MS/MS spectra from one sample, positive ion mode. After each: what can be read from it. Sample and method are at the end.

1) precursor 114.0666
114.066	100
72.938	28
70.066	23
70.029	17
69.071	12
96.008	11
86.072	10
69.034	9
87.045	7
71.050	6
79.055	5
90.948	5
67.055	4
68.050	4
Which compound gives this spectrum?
Best ion formula, uncertain: C4H8N3O+. A better scan would help confirm this. RT = 1.8 min

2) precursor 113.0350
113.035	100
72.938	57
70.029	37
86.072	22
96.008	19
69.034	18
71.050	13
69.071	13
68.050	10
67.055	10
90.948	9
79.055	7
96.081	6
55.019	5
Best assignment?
The ion is C4H5N2O2+. RT = 1.8 min

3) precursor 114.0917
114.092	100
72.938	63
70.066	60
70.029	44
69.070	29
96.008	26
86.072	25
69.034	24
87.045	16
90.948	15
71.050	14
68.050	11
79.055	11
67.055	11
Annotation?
C6H12NO+; most likely C6H11NO as [M+H]+. No structure assigned. RT = 1.8 min.
Chance of each structure: Caprolactam, OC1=NCCCCC1 as [M+H]+ (27%); Aminocaproic acid, NCCCCCC(=O)O as [M+H-H2O]+ (4%); other (69%)
Peaks: m/z 114.092 C6H12NO+ precursor; m/z 79.055 C6H7+; m/z 71.050 C4H7O+; m/z 70.066 C4H8N+; m/z 70.029 C3H4NO+; m/z 69.070 C5H9+; m/z 69.034 C4H5O+; m/z 68.050 C4H6N+; m/z 67.055 C5H7+

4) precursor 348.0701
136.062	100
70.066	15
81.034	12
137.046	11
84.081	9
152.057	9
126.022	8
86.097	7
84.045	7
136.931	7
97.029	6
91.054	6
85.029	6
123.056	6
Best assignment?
[M+H]+ of C10H14N5O7P, probably adenosine 5'-monophosphate, Nc1ncnc2c1ncn2C1OC(COP(=O)(O)O)C(O)C1O. RT = 1.8 min.
Chance of each structure for C10H14N5O7P [M+H]+: adenosine 5'-monophosphate, Nc1ncnc2c1ncn2C1OC(COP(=O)(O)O)C(O)C1O (73%); 2'-Adenylic acid, Nc1ncnc2c1ncn2C1OC(CO)C(O)C1OP(=O)(O)O (3%); other (24%)
Peaks: m/z 137.046 C5H5N4O+; m/z 123.056 C6H7N2O+; m/z 97.029 C5H5O2+; m/z 91.054 C7H7+; m/z 86.097 C5H12N+; m/z 85.029 C4H5O2+; m/z 84.081 C5H10N+; m/z 84.045 C4H6NO+; m/z 81.034 C5H5O+; m/z 70.066 C4H8N+

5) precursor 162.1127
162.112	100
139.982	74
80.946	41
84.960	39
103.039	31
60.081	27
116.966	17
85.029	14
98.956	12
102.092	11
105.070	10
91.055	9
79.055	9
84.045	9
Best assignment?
The ion is C7H16NO3+. Some main peaks are unassigned, so the spectrum may be mixed. RT = 1.8 min

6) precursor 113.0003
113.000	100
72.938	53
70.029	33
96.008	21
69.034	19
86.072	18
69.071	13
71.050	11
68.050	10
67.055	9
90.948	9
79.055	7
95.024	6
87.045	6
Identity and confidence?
Not annotated. RT = 1.8 min

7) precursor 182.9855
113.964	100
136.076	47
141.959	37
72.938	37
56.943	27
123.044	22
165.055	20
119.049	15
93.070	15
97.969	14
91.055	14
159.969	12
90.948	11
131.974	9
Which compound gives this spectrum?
Likely inorganic or metal-containing ion. RT = 1.9 min

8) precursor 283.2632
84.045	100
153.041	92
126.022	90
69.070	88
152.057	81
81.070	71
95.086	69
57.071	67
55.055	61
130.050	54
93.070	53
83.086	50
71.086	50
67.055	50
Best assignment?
Small ions: 95.086 C7H11+, 83.086 C6H11+, 81.070 C6H9+, 71.086 C5H11+, 69.070 C5H9+, 67.055 C5H7+, 57.071 C4H9+, 55.055 C4H7+. RT = 1.9 min

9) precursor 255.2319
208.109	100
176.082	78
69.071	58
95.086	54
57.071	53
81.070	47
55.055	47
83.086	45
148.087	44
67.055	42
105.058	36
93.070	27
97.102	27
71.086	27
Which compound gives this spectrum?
Small ions: 97.102 C7H13+, 95.086 C7H11+, 83.086 C6H11+, 81.070 C6H9+, 71.086 C5H11+, 69.071 C5H9+, 67.055 C5H7+, 57.071 C4H9+, 55.055 C4H7+. RT = 1.9 min

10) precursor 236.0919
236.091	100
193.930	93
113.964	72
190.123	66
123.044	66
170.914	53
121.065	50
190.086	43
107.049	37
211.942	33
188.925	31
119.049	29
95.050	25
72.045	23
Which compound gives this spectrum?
Mass differences fit CH2O2 to 190.086, C5H7NO3 to 107.049. Small ions: 95.050 C6H7O+, 72.045 C3H6NO+. RT = 1.9 min

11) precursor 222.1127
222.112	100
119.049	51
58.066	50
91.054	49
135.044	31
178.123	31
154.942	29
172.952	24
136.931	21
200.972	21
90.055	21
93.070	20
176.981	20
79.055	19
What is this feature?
Best ion formula, uncertain: C12H16NO3+. RT = 1.9 min.
Peaks: m/z 222.112 C12H16NO3+ precursor; m/z 178.123 C11H16NO+; m/z 135.044 C8H7O2+; m/z 119.049 C8H7O+; m/z 93.070 C7H9+; m/z 91.054 C7H7+; m/z 90.055 C3H8NO2+; m/z 79.055 C6H7+; m/z 58.066 C3H8N+

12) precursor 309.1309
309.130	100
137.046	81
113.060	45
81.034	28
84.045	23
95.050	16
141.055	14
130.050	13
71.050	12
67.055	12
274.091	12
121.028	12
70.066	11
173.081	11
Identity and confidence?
Best ion formula, uncertain: C11H21N2O8+. A better scan would help confirm this. RT = 1.9 min.
Chance of each structure: 5-N-Acetyl-2-deoxy-2,3-didehydro-neuraminic acid, CC(=O)NC1C(O)C=C(C(=O)O)OC1C(O)C(O)CO as [M+NH4]+ (6%); CC(=O)NC1C(O)CC(O)(C(=O)O)OC1C(O)C(O)CN as [M+H]+ (5%); other (89%)
Peaks: m/z 309.130 C11H21N2O8+ precursor; m/z 173.081 C8H13O4+; m/z 141.055 C7H9O3+; m/z 137.046 C4H9O5+; m/z 130.050 C5H8NO3+; m/z 121.028 C7H5O2+; m/z 113.060 C6H9O2+; m/z 95.050 C6H7O+; m/z 84.045 C4H6NO+; m/z 81.034 C5H5O+; m/z 71.050 C4H7O+; m/z 70.066 C4H8N+; m/z 67.055 C5H7+

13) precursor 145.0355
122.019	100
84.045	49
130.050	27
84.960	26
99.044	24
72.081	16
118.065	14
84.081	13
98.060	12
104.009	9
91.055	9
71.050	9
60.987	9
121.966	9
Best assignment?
Small ions: 99.044 C5H7O2+, 84.045 C4H6NO+. RT = 1.9 min

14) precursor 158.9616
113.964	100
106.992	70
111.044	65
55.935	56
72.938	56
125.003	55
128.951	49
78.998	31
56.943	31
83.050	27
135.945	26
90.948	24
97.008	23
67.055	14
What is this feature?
Likely inorganic or metal-containing ion. RT = 1.9 min

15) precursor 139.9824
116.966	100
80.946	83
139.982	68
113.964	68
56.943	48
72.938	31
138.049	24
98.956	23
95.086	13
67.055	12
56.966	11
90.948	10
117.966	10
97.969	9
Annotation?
Likely inorganic or metal-containing ion. RT = 1.9 min

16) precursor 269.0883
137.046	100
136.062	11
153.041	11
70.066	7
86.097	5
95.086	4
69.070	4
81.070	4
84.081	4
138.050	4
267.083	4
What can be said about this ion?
[M+H]+ of C10H12N4O5, probably Inosine, O=c1nc[nH]c2c1ncn2C1OC(CO)C(O)C1O. RT = 1.9 min.
Chance of each structure for C10H12N4O5 [M+H]+: Inosine, O=c1nc[nH]c2c1ncn2C1OC(CO)C(O)C1O (83%); other (17%)
Peaks: m/z 153.041 C5H5N4O2+; m/z 137.046 C5H5N4O+; m/z 95.086 C7H11+; m/z 84.081 C5H10N+; m/z 81.070 C6H9+; m/z 70.066 C4H8N+; m/z 69.070 C5H9+

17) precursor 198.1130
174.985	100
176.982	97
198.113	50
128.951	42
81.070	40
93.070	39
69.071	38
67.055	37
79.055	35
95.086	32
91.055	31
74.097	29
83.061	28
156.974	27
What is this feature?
Best ion formula, uncertain: C10H16NO3+. A better scan would help confirm this. RT = 1.9 min.
Peaks: m/z 198.113 C10H16NO3+ precursor; m/z 95.086 C7H11+; m/z 93.070 C7H9+; m/z 91.055 C7H7+; m/z 81.070 C6H9+; m/z 79.055 C6H7+; m/z 74.097 C4H12N+; m/z 69.071 C5H9+; m/z 67.055 C5H7+

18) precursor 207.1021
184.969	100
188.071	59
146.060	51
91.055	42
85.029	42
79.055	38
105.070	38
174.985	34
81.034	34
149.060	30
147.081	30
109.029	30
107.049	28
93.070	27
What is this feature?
Small ions: 105.070 C8H9+, 93.070 C7H9+, 91.055 C7H7+, 85.029 C4H5O2+, 81.034 C5H5O+, 79.055 C6H7+. RT = 1.9 min

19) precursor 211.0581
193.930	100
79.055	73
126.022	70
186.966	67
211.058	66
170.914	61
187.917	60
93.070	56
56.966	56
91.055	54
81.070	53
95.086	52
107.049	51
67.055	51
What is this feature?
Small ions: 81.070 C6H9+, 79.055 C6H7+, 67.055 C5H7+. RT = 2.0 min

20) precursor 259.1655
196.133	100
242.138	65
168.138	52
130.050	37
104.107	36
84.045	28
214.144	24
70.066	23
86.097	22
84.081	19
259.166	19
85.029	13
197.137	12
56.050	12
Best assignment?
Best ion formula, uncertain: C12H23N2O4+. RT = 2.0 min.
Peaks: m/z 259.166 C12H23N2O4+ precursor; m/z 214.144 C11H20NO3+; m/z 196.133 C11H18NO2+; m/z 168.138 C10H18NO+; m/z 130.050 C5H8NO3+; m/z 104.107 C5H14NO+; m/z 86.097 C5H12N+; m/z 85.029 C4H5O2+; m/z 84.081 C5H10N+; m/z 84.045 C4H6NO+; m/z 70.066 C4H8N+; m/z 56.050 C3H6N+

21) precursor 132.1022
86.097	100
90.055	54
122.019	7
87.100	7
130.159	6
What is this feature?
Tentatively Leucine, CC(C)CC(N)C(=O)O or a related isomer (C6H13NO2, [M+H]+). Class: Carboxylic acids and derivatives. RT = 2.0 min.
Chance of each structure for C6H13NO2 [M+H]+: Leucine, CC(C)CC(N)C(=O)O (64%); Isoleucine, CCC(C)C(N)C(=O)O (5%); other (31%)
Peaks: m/z 90.055 C3H8NO2+; m/z 86.097 C5H12N+

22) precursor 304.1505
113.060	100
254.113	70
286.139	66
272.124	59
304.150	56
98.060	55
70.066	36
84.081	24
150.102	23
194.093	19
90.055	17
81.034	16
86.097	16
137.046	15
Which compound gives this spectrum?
Formula candidates: C12H22N3O6+, score 0.85. If right, neutral C12H21N3O6, [M+H]+. If C12H22N3O6+: fragments: 286.139 C12H20N3O5+, 272.124 C11H18N3O5+, 254.113 C11H16N3O4+, 194.093 C9H12N3O2+, 150.102 C8H12N3+, 137.046 C4H9O5+, 113.060 C6H9O2+, 98.060 C5H8NO+, 90.055 C3H8NO2+, 86.097 C5H12N+, 84.081 C5H10N+, 81.034 C5H5O+, 70.066 C4H8N+. RT = 2.0 min

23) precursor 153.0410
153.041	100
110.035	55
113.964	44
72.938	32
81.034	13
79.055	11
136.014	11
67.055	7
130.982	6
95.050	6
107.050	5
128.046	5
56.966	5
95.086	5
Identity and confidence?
C5H5N4O2+; most likely C5H4N4O2 as [M+H]+. No structure assigned. RT = 2.0 min

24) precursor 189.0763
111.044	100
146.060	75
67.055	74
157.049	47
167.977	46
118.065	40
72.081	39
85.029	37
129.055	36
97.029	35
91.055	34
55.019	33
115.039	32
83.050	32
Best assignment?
Mass differences fit C2H4O2 to 129.055. Small ions: 118.065 C8H8N+, 115.039 C5H7O3+, 97.029 C5H5O2+, 85.029 C4H5O2+, 83.050 C5H7O+, 67.055 C5H7+, 55.019 C3H3O+. RT = 2.0 min

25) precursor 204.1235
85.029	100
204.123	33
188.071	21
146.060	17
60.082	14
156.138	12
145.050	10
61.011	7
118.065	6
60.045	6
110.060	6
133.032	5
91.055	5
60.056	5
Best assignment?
Best ion formula, uncertain: C9H18NO4+. RT = 2.0 min.
Peaks: m/z 204.123 C9H18NO4+ precursor; m/z 145.050 C6H9O4+; m/z 118.065 C8H8N+; m/z 110.060 C6H8NO+; m/z 91.055 C7H7+; m/z 85.029 C4H5O2+; m/z 60.082 C3H10N+; m/z 60.045 C2H6NO+

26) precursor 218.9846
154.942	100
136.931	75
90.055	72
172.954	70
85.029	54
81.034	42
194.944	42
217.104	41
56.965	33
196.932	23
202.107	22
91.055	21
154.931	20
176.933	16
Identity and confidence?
Likely inorganic or metal-containing ion. RT = 2.0 min

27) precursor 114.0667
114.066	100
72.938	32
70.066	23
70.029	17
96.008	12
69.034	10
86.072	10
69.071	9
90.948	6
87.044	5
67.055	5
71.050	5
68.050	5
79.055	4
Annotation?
Best ion formula, uncertain: C4H8N3O+. RT = 2.0 min

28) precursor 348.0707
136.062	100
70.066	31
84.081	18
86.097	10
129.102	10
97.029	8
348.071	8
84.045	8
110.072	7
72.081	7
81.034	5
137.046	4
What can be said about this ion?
C10H15N5O7P+; most likely C10H14N5O7P as [M+H]+. No structure assigned. RT = 2.0 min.
Peaks: m/z 348.071 C10H15N5O7P+ precursor; m/z 137.046 C5H5N4O+; m/z 129.102 C6H13N2O+; m/z 110.072 C5H8N3+; m/z 97.029 C5H5O2+; m/z 86.097 C5H12N+; m/z 84.081 C5H10N+; m/z 84.045 C4H6NO+; m/z 81.034 C5H5O+; m/z 72.081 C4H10N+; m/z 70.066 C4H8N+

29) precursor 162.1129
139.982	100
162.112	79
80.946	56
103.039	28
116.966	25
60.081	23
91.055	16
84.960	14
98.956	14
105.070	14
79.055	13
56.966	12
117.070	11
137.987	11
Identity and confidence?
The ion is C7H16NO3+. Some main peaks are unassigned, so the spectrum may be mixed. RT = 2.0 min

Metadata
Organism or sample type: Mus musculus
MS platform: Q Exactive
This injection: material: heart slices; method: C8 column, positive mode, Q Exactive; extract: methanol-water (1:1); latitude and longitude as deposited: 35.19 N, 97.44 W
Dataset: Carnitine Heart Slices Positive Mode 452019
Tags: Positive Polarity, C8 Column, Mice, Carnitine, Heart Slices, LCMS
